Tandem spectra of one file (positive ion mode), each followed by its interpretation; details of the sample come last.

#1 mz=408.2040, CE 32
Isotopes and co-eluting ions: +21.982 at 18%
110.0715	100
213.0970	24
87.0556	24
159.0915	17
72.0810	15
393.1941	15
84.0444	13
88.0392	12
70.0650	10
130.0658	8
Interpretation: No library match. No confident formula. Fragments with one fitting formula: 159.0915 C10H11N2+, 130.0658 C9H8N+, 110.0715 C5H8N3+, 88.0392 C3H6NO2+, 87.0556 C3H7N2O+, 84.0444 C4H6NO+, 72.0810 C4H10N+, 70.0650 C4H8N+. RT = 6.5 min

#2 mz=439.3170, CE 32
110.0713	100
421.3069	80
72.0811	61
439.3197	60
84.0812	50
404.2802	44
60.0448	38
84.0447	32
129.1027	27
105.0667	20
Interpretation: Ion formula probably C24H43N2O5+. The spectrum may be mixed. RT = 6.5 min.
Peak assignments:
  m/z 439.3197 precursor
  m/z 421.3069 C24H41N2O4+ (H2O lost)
  m/z 404.2802 C24H38NO4+ (H2O + NH3 lost)
  m/z 129.1027 C6H13N2O+
  m/z 105.0667 C3H9N2O2+
  m/z 84.0812 C5H10N+
  m/z 84.0447 C4H6NO+
  m/z 72.0811 C4H10N+
  m/z 60.0448 C2H6NO+

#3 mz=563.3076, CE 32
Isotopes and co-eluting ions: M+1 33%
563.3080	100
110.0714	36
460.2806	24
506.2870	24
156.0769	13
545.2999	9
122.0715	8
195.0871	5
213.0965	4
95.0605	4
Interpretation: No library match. Ranked ion formulas (unconfirmed): C28H43N4O8+, score 0.65. The first would be C28H42N4O8 as [M+H]+. Assuming C28H43N4O8+: main product ions: 506.2870 C26H40N3O7+, 460.2806 C25H38N3O5+, 213.0965 C7H17O7+, 156.0769 C6H10N3O2+, 122.0715 C6H8N3+, 110.0714 C5H8N3+, 95.0605 C5H7N2+. RT = 6.5 min

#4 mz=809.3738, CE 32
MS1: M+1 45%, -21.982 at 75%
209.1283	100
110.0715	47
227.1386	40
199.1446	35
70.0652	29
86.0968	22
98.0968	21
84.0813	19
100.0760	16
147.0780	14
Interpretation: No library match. No confident formula. Fragments with one fitting formula: 110.0715 C5H8N3+, 100.0760 C5H10NO+, 98.0968 C6H12N+, 86.0968 C5H12N+, 84.0813 C5H10N+, 70.0652 C4H8N+. RT = 6.5 min

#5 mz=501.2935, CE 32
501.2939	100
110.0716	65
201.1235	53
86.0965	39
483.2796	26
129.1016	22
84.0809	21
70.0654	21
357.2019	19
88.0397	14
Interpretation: Composition C26H42N2NaO6+; not identified further. Another ion of the same compound would help confirm this. The spectrum may be mixed. RT = 6.5 min.
Peak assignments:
  m/z 501.2939 precursor
  m/z 357.2019 C17H29N2O6+
  m/z 201.1235 C9H17N2O3+
  m/z 129.1016 C6H13N2O+
  m/z 88.0397 C3H6NO2+
  m/z 86.0965 C5H12N+
  m/z 84.0809 C5H10N+
  m/z 70.0654 C4H8N+

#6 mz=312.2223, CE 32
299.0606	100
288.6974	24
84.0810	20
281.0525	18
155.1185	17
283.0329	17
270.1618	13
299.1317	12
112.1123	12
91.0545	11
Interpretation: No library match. No confident formula. Fragments with one fitting formula: 112.1123 C7H14N+, 91.0545 C7H7+, 84.0810 C5H10N+. RT = 6.5 min

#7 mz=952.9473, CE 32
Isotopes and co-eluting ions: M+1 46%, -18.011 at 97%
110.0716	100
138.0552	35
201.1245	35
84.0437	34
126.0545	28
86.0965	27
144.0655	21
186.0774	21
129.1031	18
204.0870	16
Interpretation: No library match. No confident formula. Fragments with one fitting formula: 144.0655 C6H10NO3+, 138.0552 C7H8NO2+, 110.0716 C5H8N3+, 86.0965 C5H12N+. RT = 6.5 min

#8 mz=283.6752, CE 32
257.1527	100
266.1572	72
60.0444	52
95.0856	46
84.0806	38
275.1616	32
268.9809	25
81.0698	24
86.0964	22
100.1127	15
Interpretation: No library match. No confident formula. Fragments with one fitting formula: 81.0698 C6H9+, 60.0444 C2H6NO+. The spectrum may be mixed. RT = 6.5 min

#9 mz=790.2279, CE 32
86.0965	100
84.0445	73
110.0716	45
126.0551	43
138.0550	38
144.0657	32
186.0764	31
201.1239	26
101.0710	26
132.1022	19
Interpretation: Ion formula probably C26H48NO24S+. RT = 6.6 min.
Candidates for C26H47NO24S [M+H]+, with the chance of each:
  0.14 CC(=O)NC1C(OC2C(O)C(CO)OC(OC(C(O)CO)C(O)C(O)CO)C2O)OC(COS(=O)(=O)O)C(OC2OC(CO)C(O)C(O)C2O)C1O
  0.86 something else
Peak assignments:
  m/z 186.0764 C8H12NO4+
  m/z 144.0657 C6H10NO3+
  m/z 138.0550 C7H8NO2+
  m/z 132.1022 C6H14NO2+
  m/z 126.0551 C6H8NO2+
  m/z 86.0965 C5H12N+
  m/z 84.0445 C4H6NO+

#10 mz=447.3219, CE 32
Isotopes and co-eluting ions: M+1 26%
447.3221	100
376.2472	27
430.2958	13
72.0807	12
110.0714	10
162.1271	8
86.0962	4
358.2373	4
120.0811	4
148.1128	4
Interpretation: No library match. No confident formula. Losses from the precursor: NH3 to 430.2958. Fragments with one fitting formula: 148.1128 C10H14N+, 120.0811 C8H10N+, 110.0714 C5H8N3+, 86.0962 C5H12N+, 72.0807 C4H10N+. RT = 6.6 min

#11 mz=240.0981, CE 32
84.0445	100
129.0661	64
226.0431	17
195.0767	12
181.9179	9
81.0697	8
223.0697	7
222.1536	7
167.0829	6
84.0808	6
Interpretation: Ion formula probably C10H14N3O4+. Class: Carboxylic acids and derivatives. The spectrum may be mixed. RT = 6.6 min.
Peak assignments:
  m/z 195.0767 C9H11N2O3+ (CH3NO lost)
  m/z 129.0661 C5H9N2O2+
  m/z 84.0808 C5H10N+
  m/z 84.0445 C4H6NO+
  m/z 81.0697 C6H9+

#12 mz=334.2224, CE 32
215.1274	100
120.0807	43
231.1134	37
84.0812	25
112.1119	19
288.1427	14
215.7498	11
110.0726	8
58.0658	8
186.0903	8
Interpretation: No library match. No confident formula. Fragments with one fitting formula: 120.0807 C8H10N+, 112.1119 C7H14N+, 84.0812 C5H10N+. RT = 6.6 min

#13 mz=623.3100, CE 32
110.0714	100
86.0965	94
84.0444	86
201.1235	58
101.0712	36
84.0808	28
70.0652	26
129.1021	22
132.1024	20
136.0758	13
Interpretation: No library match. No confident formula. Fragments with one fitting formula: 136.0758 C8H10NO+, 132.1024 C6H14NO2+, 129.1021 C6H13N2O+, 110.0714 C5H8N3+, 101.0712 C4H9N2O+, 86.0965 C5H12N+, 84.0808 C5H10N+, 84.0444 C4H6NO+, 70.0652 C4H8N+. The spectrum may be mixed. RT = 6.6 min

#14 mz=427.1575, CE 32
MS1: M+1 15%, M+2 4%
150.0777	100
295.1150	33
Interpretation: [M+H]+ of C16H22N6O8; best candidate, uncertain: CC(O)C(NC(=O)N(C)c1ncnc2c1ncn2C1OC(CO)C(O)C1O)C(=O)O. Class: Purine nucleosides. RT = 6.6 min.
Candidates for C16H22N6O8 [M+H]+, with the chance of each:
  0.68 CC(O)C(NC(=O)N(C)c1ncnc2c1ncn2C1OC(CO)C(O)C1O)C(=O)O
  0.04 CN(C(=O)NC1OCC(O)C1O)c1ncnc2c1ncn2C1OC(CO)C(O)C1O
  0.03 CC(O)C(NC(=O)N(C)c1ncnc2c1ncn2C1(CO)OCC(O)C1O)C(=O)O
  0.25 something else
Peak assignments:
  m/z 295.1150 C11H15N6O4+
  m/z 150.0777 C6H8N5+

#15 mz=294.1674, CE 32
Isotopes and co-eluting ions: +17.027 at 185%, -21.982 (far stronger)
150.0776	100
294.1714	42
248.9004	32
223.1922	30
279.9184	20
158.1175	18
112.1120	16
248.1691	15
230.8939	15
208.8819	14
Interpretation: Composition C14H25NNaO4+; not identified further. Another ion of the same compound would help confirm this. Much of the strong signal is not assigned to this ion. RT = 6.6 min

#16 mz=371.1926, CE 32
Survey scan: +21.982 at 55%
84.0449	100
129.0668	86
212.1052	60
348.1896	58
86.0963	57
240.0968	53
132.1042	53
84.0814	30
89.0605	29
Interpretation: Likely formula C16H26N4O6 ([M+H]+, ion C16H27N4O6+). RT = 6.6 min.
Candidates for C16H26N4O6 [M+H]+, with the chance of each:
  0.09 CC(C)CC(NC(=O)C(CCC(N)=O)NC(=O)C1CCC(=O)N1)C(=O)O (in silico)
  0.03 CCC(C)C(NC(=O)C(CCC(N)=O)NC(=O)C1CCC(=O)N1)C(=O)O (in silico)
  0.88 something else
Peak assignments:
  m/z 212.1052 C11H16O4+•
  m/z 129.0668 C5H9N2O2+
  m/z 89.0605 C4H9O2+
  m/z 86.0963 C5H12N+
  m/z 84.0814 C5H10N+
  m/z 84.0449 C4H6NO+

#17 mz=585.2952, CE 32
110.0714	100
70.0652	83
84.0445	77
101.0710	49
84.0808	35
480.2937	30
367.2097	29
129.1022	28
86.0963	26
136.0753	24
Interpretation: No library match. No confident formula. Fragments with one fitting formula: 129.1022 C6H13N2O+, 110.0714 C5H8N3+, 101.0710 C4H9N2O+, 86.0963 C5H12N+, 84.0808 C5H10N+, 84.0445 C4H6NO+, 70.0652 C4H8N+. The spectrum may be mixed. RT = 6.6 min

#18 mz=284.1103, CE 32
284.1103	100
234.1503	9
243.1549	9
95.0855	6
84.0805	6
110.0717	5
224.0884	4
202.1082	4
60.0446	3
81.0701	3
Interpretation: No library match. No confident formula. Losses from the precursor: C2H4O2 to 224.0884. Fragments with one fitting formula: 110.0717 C5H8N3+, 95.0855 C7H11+, 84.0805 C5H10N+, 81.0701 C6H9+, 60.0446 C2H6NO+. The spectrum may be mixed. RT = 6.6 min

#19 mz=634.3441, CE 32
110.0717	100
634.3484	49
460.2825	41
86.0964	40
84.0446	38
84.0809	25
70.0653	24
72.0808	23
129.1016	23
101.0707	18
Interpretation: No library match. No confident formula. Fragments with one fitting formula: 110.0717 C5H8N3+, 101.0707 C4H9N2O+, 86.0964 C5H12N+, 84.0809 C5H10N+, 84.0446 C4H6NO+, 72.0808 C4H10N+, 70.0653 C4H8N+. The spectrum may be mixed. RT = 6.6 min

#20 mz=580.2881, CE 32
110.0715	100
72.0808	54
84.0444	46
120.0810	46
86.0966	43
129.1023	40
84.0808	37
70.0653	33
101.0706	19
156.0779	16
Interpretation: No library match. No confident formula. Fragments with one fitting formula: 129.1023 C6H13N2O+, 120.0810 C8H10N+, 110.0715 C5H8N3+, 101.0706 C4H9N2O+, 86.0966 C5H12N+, 84.0808 C5H10N+, 84.0444 C4H6NO+, 72.0808 C4H10N+, 70.0653 C4H8N+. The spectrum may be mixed. RT = 6.6 min

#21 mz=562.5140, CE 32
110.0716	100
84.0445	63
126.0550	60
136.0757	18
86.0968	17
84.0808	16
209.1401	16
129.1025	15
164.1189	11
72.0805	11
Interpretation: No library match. No confident formula. Fragments with one fitting formula: 164.1189 C9H14N3+, 136.0757 C8H10NO+, 129.1025 C6H13N2O+, 126.0550 C6H8NO2+, 110.0716 C5H8N3+, 86.0968 C5H12N+, 84.0808 C5H10N+, 84.0445 C4H6NO+, 72.0805 C4H10N+. The spectrum may be mixed. RT = 6.7 min

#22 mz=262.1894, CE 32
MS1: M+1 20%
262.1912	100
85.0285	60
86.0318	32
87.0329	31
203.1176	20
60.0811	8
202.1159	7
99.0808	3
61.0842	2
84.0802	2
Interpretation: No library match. No confident formula. Fragments with one fitting formula: 60.0811 C3H10N+. RT = 6.7 min

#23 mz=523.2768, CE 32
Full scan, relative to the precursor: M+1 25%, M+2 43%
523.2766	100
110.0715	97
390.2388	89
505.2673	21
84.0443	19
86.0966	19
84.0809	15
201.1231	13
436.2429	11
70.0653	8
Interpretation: Ion formula probably C25H39N4O8+. RT = 6.7 min.
Peak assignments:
  m/z 523.2766 precursor
  m/z 505.2673 C25H37N4O7+ (H2O lost)
  m/z 390.2388 C21H32N3O4+
  m/z 201.1231 C9H17N2O3+
  m/z 110.0715 C5H8N3+
  m/z 86.0966 C5H12N+
  m/z 84.0809 C5H10N+
  m/z 84.0443 C4H6NO+
  m/z 70.0653 C4H8N+

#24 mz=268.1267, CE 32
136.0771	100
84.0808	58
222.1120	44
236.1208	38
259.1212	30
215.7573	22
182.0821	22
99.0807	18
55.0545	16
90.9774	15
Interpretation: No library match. No confident formula. Fragments with one fitting formula: 99.0807 C6H11O+, 84.0808 C5H10N+, 55.0545 C4H7+. The spectrum may be mixed. RT = 6.7 min

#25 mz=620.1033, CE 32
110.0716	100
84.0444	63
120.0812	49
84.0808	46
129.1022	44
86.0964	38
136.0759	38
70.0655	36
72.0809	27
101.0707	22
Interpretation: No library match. No confident formula. Fragments with one fitting formula: 136.0759 C8H10NO+, 129.1022 C6H13N2O+, 120.0812 C8H10N+, 110.0716 C5H8N3+, 101.0707 C4H9N2O+, 86.0964 C5H12N+, 84.0808 C5H10N+, 84.0444 C4H6NO+, 72.0809 C4H10N+, 70.0655 C4H8N+. The spectrum may be mixed. RT = 6.7 min

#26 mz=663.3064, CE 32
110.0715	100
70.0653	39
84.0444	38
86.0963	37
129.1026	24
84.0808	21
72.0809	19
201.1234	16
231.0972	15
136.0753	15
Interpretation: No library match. No confident formula. Fragments with one fitting formula: 129.1026 C6H13N2O+, 110.0715 C5H8N3+, 86.0963 C5H12N+, 84.0808 C5H10N+, 84.0444 C4H6NO+, 72.0809 C4H10N+, 70.0653 C4H8N+. RT = 6.7 min

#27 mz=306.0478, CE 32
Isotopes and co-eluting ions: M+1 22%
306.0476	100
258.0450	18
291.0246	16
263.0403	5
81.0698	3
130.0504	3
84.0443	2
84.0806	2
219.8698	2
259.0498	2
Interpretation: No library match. No confident formula. Losses from the precursor: CH4S to 258.0450. Fragments with one fitting formula: 130.0504 C5H8NO3+, 84.0806 C5H10N+, 84.0443 C4H6NO+, 81.0698 C6H9+. RT = 6.7 min

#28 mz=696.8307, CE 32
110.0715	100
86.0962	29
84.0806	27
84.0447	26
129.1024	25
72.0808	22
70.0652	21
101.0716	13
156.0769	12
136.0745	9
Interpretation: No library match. No confident formula. Fragments with one fitting formula: 156.0769 C6H10N3O2+, 129.1024 C6H13N2O+, 110.0715 C5H8N3+, 101.0716 C4H9N2O+, 86.0962 C5H12N+, 84.0806 C5H10N+, 84.0447 C4H6NO+, 72.0808 C4H10N+, 70.0652 C4H8N+. The spectrum may be mixed. RT = 6.7 min

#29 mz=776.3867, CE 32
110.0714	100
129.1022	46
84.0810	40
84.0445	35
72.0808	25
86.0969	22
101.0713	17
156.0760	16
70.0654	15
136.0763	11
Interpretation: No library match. No confident formula. Fragments with one fitting formula: 136.0763 C8H10NO+, 129.1022 C6H13N2O+, 110.0714 C5H8N3+, 101.0713 C4H9N2O+, 86.0969 C5H12N+, 84.0810 C5H10N+, 84.0445 C4H6NO+, 72.0808 C4H10N+, 70.0654 C4H8N+. The spectrum may be mixed. RT = 6.7 min

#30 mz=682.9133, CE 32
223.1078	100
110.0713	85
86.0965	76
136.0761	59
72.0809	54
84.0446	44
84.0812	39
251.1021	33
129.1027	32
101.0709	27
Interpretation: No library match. No confident formula. Fragments with one fitting formula: 136.0761 C8H10NO+, 129.1027 C6H13N2O+, 110.0713 C5H8N3+, 101.0709 C4H9N2O+, 86.0965 C5H12N+, 84.0812 C5H10N+, 84.0446 C4H6NO+, 72.0809 C4H10N+. The spectrum may be mixed. RT = 6.7 min

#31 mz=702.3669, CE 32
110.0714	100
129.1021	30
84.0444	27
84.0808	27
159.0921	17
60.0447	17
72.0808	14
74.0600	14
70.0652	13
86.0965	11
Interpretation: Ion formula probably C30H52N7O12+. Another ion of the same compound would help confirm this. The spectrum may be mixed. RT = 6.8 min.
Peak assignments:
  m/z 159.0921 C10H11N2+
  m/z 129.1021 C6H13N2O+
  m/z 110.0714 C5H8N3+
  m/z 86.0965 C5H12N+
  m/z 84.0808 C5H10N+
  m/z 84.0444 C4H6NO+
  m/z 74.0600 C3H8NO+
  m/z 72.0808 C4H10N+
  m/z 70.0652 C4H8N+
  m/z 60.0447 C2H6NO+

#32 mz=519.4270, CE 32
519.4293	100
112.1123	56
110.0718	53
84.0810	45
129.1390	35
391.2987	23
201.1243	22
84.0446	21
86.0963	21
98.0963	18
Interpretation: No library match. Ranked ion formulas (unconfirmed): C30H55N4O3+, score 0.35. Fragments with one fitting formula: 129.1390 C7H17N2+, 112.1123 C7H14N+, 110.0718 C5H8N3+, 98.0963 C6H12N+, 86.0963 C5H12N+, 84.0810 C5H10N+, 84.0446 C4H6NO+. RT = 6.8 min

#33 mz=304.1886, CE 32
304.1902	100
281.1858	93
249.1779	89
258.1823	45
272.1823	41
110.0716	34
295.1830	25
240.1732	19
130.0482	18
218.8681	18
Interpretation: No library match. No confident formula. Losses from the precursor: CH2O2 to 258.1823. Fragments with one fitting formula: 110.0716 C5H8N3+. The spectrum may be mixed. RT = 6.8 min

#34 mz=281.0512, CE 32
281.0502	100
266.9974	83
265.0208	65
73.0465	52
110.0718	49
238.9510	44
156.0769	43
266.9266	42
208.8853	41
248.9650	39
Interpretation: Likely siloxane background ion. The spectrum may be mixed. RT = 6.8 min

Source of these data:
Source: Homo sapiens
MS platform: Thermo Q Exactive HF-X Orbitrap
Preparation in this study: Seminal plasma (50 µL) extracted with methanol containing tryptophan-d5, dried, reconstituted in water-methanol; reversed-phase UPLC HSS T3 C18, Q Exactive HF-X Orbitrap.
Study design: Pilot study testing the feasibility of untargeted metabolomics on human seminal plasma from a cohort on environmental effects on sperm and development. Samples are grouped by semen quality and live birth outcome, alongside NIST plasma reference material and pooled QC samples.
This injection: material: seminal plasma; clinical group: low semen quality; birth outcome: Live birth; chromatography: Reversed phase; Acquity UPLC HSS T3 C18 (100 x 2.1mm, 1.8um)
Project: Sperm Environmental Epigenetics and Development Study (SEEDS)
